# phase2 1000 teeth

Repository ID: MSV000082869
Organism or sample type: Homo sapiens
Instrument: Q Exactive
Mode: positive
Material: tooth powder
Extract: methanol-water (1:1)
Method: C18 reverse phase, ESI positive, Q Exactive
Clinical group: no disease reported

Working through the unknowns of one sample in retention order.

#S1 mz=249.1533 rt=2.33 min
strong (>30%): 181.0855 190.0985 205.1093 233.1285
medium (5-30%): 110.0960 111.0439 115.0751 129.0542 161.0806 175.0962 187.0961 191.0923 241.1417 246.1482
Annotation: Small ions: 115.0751 C6H11O2+. No confident formula. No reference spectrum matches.

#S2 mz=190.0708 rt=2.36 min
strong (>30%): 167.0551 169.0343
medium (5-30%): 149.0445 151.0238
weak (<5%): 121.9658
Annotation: Likely siloxane background ion. (p = 0.95)

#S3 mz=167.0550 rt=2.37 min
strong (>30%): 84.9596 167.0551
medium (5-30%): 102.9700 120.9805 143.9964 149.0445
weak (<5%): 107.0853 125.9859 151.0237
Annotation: Best ion formula, uncertain: C6H7N4O2+. A better scan would help confirm this. Some main peaks are unassigned, so the spectrum may be mixed.

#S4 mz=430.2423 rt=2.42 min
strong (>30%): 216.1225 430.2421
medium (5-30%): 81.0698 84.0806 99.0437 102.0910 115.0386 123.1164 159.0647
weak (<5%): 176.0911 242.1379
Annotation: [M+H]+ of C21H35NO8, probably COC(=O)CCC(=O)OCCN1C(C)(C)CC(OC(=O)CCC(=O)OC)CC1(C)C. (p = 0.78).
Chance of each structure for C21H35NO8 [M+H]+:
- COC(=O)CCC(=O)OCCN1C(C)(C)CC(OC(=O)CCC(=O)OC)CC1(C)C: 0.78
- other: 0.22
Assigned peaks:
- 81.0698 C6H9+
- 84.0806 C5H10N+ tetrahydropyridinium (piperidine type)
- 99.0437 C5H7O2+
- 102.0910 C5H12NO+
- 115.0386 C5H7O3+ (piece *C(=O)CCC(=O)OC)
- 123.1164 C9H15+
- 159.0647 C7H11O4+ (piece *CCOC(=O)CCC(=O)OC)
- 176.0911 C7H14NO4+
- 216.1225 C10H18NO4+
- 242.1379 C12H20NO4+
- 430.2421 C21H36NO8+ (precursor)

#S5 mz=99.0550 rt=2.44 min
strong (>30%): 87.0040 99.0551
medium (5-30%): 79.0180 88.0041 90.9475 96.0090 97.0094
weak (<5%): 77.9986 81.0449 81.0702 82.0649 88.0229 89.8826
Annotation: Ion formula C4H7N2O+; adduct and structure open. A better scan would help confirm this.

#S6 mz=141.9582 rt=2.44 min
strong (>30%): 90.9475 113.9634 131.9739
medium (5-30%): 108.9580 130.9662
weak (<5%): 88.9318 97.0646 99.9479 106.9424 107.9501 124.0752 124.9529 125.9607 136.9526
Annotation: Likely inorganic or metal-containing ion. (p = 0.80)

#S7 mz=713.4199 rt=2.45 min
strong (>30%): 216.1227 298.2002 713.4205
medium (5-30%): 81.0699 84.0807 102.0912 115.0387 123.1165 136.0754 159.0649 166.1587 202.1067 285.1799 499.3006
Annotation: Best ion formula, uncertain: C36H61N2O12+. (p = 0.67).
Assigned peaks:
- 81.0699 C6H9+
- 84.0807 C5H10N+
- 102.0912 C5H12NO+
- 115.0387 C5H7O3+
- 123.1165 C9H15+
- 136.0754 C8H10NO+
- 159.0649 C7H11O4+
- 166.1587 C11H20N+
- 202.1067 C9H16NO4+
- 216.1227 C10H18NO4+
- 285.1799 C14H25N2O4+
- 298.2002 C16H28NO4+
- 499.3006 C25H43N2O8+
- 713.4205 C36H61N2O12+ (precursor)

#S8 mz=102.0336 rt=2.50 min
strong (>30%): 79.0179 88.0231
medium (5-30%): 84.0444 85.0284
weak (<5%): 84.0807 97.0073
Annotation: No confident formula. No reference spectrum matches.

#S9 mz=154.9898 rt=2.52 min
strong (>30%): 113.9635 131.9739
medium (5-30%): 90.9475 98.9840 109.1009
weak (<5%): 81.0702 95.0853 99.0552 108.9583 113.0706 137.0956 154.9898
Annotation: Likely inorganic or metal-containing ion. (p = 0.80)

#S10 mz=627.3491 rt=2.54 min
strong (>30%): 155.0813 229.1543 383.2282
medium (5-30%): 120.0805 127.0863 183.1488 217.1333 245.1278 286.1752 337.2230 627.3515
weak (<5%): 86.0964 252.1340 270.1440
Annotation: Likely Isoleucine, L-prolyl-phenylalanyl-prolylglycyl-prolyl-, CCC(C)C(NC(=O)C1CCCN1C(=O)CNC(=O)C1CCCN1C(=O)C(Cc1ccccc1)NC(=O)C1CCCN1)C(=O)O or a close isomer (C32H46N6O7, [M+H]+). (p = 0.72).
Chance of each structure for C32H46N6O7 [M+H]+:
- Isoleucine, L-prolyl-phenylalanyl-prolylglycyl-prolyl-, CCC(C)C(NC(=O)C1CCCN1C(=O)CNC(=O)C1CCCN1C(=O)C(Cc1ccccc1)NC(=O)C1CCCN1)C(=O)O: 0.72
- CC(C)CC(NC(=O)C1CCCN1C(=O)CNC(=O)C1CCCN1C(=O)C(Cc1ccccc1)NC(=O)C1CCCN1)C(=O)O (in silico): 0.03
- other: 0.25
Assigned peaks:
- 120.0805 C8H10N+
- 127.0863 C6H11N2O+
- 155.0813 C7H11N2O2+
- 183.1488 C10H19N2O+
- 217.1333 C13H17N2O+
- 229.1543 C11H21N2O3+
- 245.1278 C14H17N2O2+
- 252.1340 C12H18N3O3+
- 270.1440 C12H20N3O4+
- 286.1752 C13H24N3O4+
- 337.2230 C17H29N4O3+
- 383.2282 C18H31N4O5+
- 627.3515 C32H47N6O7+ (precursor)

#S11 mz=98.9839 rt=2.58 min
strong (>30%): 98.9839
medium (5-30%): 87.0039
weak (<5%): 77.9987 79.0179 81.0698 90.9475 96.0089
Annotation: Ion formula H4O4P+; adduct and structure open. May be an in-source fragment.

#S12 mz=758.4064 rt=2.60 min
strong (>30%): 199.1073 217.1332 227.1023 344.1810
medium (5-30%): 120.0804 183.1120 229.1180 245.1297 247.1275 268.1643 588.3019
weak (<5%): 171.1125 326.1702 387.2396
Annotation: Likely formula C37H55N7O10 ([M+H]+, ion C37H56N7O10+). (p = 0.85).
Chance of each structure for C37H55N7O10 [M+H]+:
- CC(NC(=O)C(N)C(C)C)C(=O)N1CCCC1C(=O)NC(Cc1ccccc1)C(=O)N1CCCC1C(=O)NC(CCC(=O)O)C(=O)NC(C(=O)O)C(C)C (in silico): 0.22
- other: 0.78
Assigned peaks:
- 120.0804 C8H10N+
- 171.1125 C8H15N2O2+
- 183.1120 C9H15N2O2+
- 199.1073 C9H15N2O3+
- 217.1332 C13H17N2O+
- 227.1023 C10H15N2O4+
- 229.1180 C10H17N2O4+
- 247.1275 C10H19N2O5+
- 268.1643 C13H22N3O3+
- 588.3019 C29H42N5O8+

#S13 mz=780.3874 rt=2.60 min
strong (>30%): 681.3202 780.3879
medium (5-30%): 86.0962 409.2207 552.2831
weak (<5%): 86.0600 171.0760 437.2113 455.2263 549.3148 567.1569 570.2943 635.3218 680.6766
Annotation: Likely formula C37H55N7O10 ([M+Na]+, ion C37H55N7NaO10+). Class: Carboxylic acids and derivatives. A better scan would help confirm this. (p = 0.86).
Chance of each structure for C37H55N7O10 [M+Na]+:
- CC(NC(=O)C(N)C(C)C)C(=O)N1CCCC1C(=O)NC(Cc1ccccc1)C(=O)N1CCCC1C(=O)NC(CCC(=O)O)C(=O)NC(C(=O)O)C(C)C (in silico): 0.17
- other: 0.83
Assigned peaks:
- 86.0600 C4H8NO+
- 86.0962 C5H12N+
- 171.0760 C7H11N2O3+
- 780.3879 C37H55N7NaO10+ (precursor)

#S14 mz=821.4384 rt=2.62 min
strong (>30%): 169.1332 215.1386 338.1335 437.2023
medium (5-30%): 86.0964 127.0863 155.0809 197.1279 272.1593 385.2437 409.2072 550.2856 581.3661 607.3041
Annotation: Likely formula C38H60N8O12 ([M+H]+, ion C38H61N8O12+). (p = 0.90).
Chance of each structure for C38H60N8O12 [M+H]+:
- CC(C)CC(NC(=O)C(NC(=O)C1CCCN1C(=O)C(CCC(=O)O)NC(=O)C1CCC(=O)N1)C(C)C)C(=O)NCC(=O)N1CCCC1C(=O)NC(C(=O)O)C(C)C (in silico): 0.20
- other: 0.80
Assigned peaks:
- 86.0964 C5H12N+
- 127.0863 C6H11N2O+
- 155.0809 C7H11N2O2+
- 169.1332 C9H17N2O+
- 197.1279 C10H17N2O2+
- 215.1386 C10H19N2O3+
- 272.1593 C12H22N3O4+
- 338.1335 C15H20N3O6+
- 607.3041 C23H43N8O11+

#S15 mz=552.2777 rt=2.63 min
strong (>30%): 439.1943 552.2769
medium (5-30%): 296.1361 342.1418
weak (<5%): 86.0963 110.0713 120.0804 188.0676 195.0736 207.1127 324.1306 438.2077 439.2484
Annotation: [M+Na]+ of C27H39N5O6; a weak lead is CC(C)CC(NC(=O)C1CCCN1C(=O)C(Cc1ccccc1)NC(=O)C1CCCN1C(=O)CN)C(=O)O or something close to it. Class: Polypeptides. (p = 0.52).
Chance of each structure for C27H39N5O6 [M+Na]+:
- CCC(C)C(NC(=O)C1CCCN1C(=O)C(Cc1ccccc1)NC(=O)C1CCCN1C(=O)CN)C(=O)O: 0.30
- CC(C)CC(NC(=O)C1CCCN1C(=O)C(Cc1ccccc1)NC(=O)C1CCCN1C(=O)CN)C(=O)O: 0.19
- other: 0.51
Assigned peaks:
- 86.0963 C5H12N+
- 120.0804 C8H10N+
- 195.0736 C7H12N2NaO3+
- 207.1127 C11H15N2O2+
- 296.1361 C15H19N3NaO2+
- 342.1418 C16H21N3NaO4+
- 439.1943 C21H28N4NaO5+
- 552.2769 C27H39N5NaO6+ (precursor)

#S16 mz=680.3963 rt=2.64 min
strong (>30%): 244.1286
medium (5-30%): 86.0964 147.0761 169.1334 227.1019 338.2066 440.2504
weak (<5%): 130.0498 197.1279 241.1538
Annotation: Likely formula C32H53N7O9 ([M+H]+, ion C32H54N7O9+). (p = 0.81).
Assigned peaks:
- 86.0964 C5H12N+
- 130.0498 C5H8NO3+
- 147.0761 C5H11N2O3+
- 169.1334 C9H17N2O+
- 197.1279 C10H17N2O2+
- 227.1019 C10H15N2O4+
- 244.1286 C10H18N3O4+
- 440.2504 C20H34N5O6+

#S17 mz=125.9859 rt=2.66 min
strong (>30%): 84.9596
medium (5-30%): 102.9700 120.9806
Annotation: Likely calcium adduct ion: CaC3H4NO2+. (p = 0.65)

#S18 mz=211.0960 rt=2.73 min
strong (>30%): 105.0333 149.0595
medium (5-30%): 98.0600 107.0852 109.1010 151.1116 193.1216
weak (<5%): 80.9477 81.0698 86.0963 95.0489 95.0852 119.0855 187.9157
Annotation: Tentatively 2-(2-Hydroxyethoxy)ethyl benzoate, O=C(OCCOCCO)c1ccccc1 (C11H14O4, [M+H]+). Class: Benzene and substituted derivatives. (p = 0.54).
Chance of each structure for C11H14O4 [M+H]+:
- 2-(2-Hydroxyethoxy)ethyl benzoate, O=C(OCCOCCO)c1ccccc1: 0.54
- other: 0.46
Assigned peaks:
- 81.0698 C6H9+
- 95.0489 C6H7O+
- 95.0852 C7H11+
- 105.0333 C7H5O+
- 107.0852 C8H11+
- 109.1010 C8H13+
- 149.0595 C9H9O2+ (C2H6O2 lost)

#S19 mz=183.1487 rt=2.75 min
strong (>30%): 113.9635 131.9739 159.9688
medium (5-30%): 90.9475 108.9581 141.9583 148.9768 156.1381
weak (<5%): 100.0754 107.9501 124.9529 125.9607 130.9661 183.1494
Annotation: Best ion formula, uncertain: C10H19N2O+. A better scan would help confirm this. Some main peaks are unassigned, so the spectrum may be mixed.

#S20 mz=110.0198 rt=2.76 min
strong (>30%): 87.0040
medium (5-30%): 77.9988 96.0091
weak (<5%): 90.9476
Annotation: Likely magnesium adduct ion: MgC2H4N3O+. A better scan would help confirm this. (p = 0.90)

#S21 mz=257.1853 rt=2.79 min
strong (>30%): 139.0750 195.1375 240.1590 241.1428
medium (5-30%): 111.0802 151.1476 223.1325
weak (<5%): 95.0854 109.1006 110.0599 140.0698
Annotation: Likely formula C13H21NO3 ([M+NH4]+, ion C13H25N2O3+). (p = 0.83).
Assigned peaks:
- 111.0802 C7H11O+
- 139.0750 C8H11O2+
- 151.1476 C11H19+
- 195.1375 C12H19O2+ (CH6N2O lost)
- 240.1590 C13H22NO3+ (NH3 lost)

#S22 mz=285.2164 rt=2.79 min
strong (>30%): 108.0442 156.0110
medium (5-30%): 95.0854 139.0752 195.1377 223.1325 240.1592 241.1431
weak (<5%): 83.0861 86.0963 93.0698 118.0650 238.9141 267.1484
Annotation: Best ion formula, uncertain: C15H29N2O3+. This ion alone may not settle the call.

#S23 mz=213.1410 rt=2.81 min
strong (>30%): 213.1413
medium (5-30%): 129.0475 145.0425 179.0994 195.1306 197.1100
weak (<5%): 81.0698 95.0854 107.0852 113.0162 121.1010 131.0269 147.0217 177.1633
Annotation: Neutral losses: H2O to 195.1306. Small ions: 121.1010 C9H13+, 95.0854 C7H11+. No confident formula. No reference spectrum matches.

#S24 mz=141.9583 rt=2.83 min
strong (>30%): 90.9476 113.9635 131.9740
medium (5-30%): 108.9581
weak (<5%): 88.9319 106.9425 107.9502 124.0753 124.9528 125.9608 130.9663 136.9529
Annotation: Likely inorganic or metal-containing ion. (p = 0.80)

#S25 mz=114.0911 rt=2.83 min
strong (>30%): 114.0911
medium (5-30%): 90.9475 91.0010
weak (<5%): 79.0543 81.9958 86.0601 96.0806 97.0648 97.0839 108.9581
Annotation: Ion formula C6H12NO+; adduct and structure open.

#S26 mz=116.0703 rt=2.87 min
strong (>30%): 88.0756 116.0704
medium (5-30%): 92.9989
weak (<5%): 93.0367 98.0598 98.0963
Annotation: Likely formula C5H9NO2 ([M+H]+, ion C5H10NO2+). (p = 0.87).
Assigned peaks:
- 88.0756 C4H10NO+ (CO lost)
- 116.0704 C5H10NO2+ (precursor)

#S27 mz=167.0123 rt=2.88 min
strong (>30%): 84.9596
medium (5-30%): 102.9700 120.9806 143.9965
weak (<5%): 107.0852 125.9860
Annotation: Likely inorganic or metal-containing ion. (p = 0.80)

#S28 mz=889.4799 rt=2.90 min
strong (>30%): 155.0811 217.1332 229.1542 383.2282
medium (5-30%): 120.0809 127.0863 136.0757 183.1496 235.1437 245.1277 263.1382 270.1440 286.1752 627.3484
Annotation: [M+H]+ of C46H64N8O10; a weak lead is CCC(C)C(NC(=O)C1CCCN1C(=O)CNC(=O)C1CCCN1C(=O)C(Cc1ccccc1)NC(=O)C1CCCN1C(=O)C(Cc1ccc(O)cc1)NC(=O)C(N)C(C)C)C(=O)O or something close to it. Class: Carboxylic acids and derivatives. (p = 0.51).
Chance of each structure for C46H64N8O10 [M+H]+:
- CCC(C)C(NC(=O)C1CCCN1C(=O)CNC(=O)C1CCCN1C(=O)C(Cc1ccccc1)NC(=O)C1CCCN1C(=O)C(Cc1ccc(O)cc1)NC(=O)C(N)C(C)C)C(=O)O: 0.37
- CCC(C)C(NC(=O)C1CCCN1C(=O)CNC(=O)C1CCCN1C(=O)C(Cc1ccccc1)NC(=O)C1CCCN1C(=O)C(NC(=O)C(N)Cc1ccc(O)cc1)C(C)C)C(=O)O (in silico): 0.03
- other: 0.60
Assigned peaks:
- 120.0809 C8H10N+
- 127.0863 C6H11N2O+
- 136.0757 C8H10NO+
- 155.0811 C7H11N2O2+
- 183.1496 C10H19N2O+
- 217.1332 C13H17N2O+
- 229.1542 C11H21N2O3+
- 235.1437 C13H19N2O2+
- 245.1277 C14H17N2O2+
- 263.1382 C14H19N2O3+
- 270.1440 C12H20N3O4+
- 286.1752 C13H24N3O4+

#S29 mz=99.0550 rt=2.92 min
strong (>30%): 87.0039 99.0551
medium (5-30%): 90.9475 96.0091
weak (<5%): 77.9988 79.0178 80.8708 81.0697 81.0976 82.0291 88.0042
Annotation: Best ion formula, uncertain: C4H7N2O+.
